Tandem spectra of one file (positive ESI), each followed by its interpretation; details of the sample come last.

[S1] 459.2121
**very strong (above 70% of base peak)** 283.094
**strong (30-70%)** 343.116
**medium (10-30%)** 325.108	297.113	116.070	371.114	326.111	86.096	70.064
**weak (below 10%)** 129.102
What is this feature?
Candidate ion formulas, none certain: C24H31N2O7+, score 0.31. Small ions: 129.102 C6H13N2O+, 116.070 C5H10NO2+, 86.096 C5H12N+, 70.064 C4H8N+. Retention time: 3.0 min.

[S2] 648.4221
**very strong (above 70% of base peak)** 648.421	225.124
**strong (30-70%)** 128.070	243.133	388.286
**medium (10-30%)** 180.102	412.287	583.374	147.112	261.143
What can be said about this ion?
Small ions: 147.112 C6H15N2O2+, 128.070 C6H10NO2+. Retention time: 3.9 min.

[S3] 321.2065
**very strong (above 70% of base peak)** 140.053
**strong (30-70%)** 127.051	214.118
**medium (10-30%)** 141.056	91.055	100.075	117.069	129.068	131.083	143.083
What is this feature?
Ion formula probably C19H29O4+. This scan alone may not settle the call. Some main peaks are unassigned, so the spectrum may be mixed. Retention time: 4.2 min.

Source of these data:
Species: Homo sapiens
Mass spectrometer: maXis
Preparation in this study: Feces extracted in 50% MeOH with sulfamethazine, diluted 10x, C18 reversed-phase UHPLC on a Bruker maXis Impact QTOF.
Sample metadata: treatment: no buffer; clinical group: HIV infection with opioid and methamphetamine addiction; extract: 50% methanol; method: C18 RP-UHPLC, Bruker maXis Impact; material: feces
Title: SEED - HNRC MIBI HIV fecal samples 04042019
Tags: CMI, SEED, HIV, fecal, Human
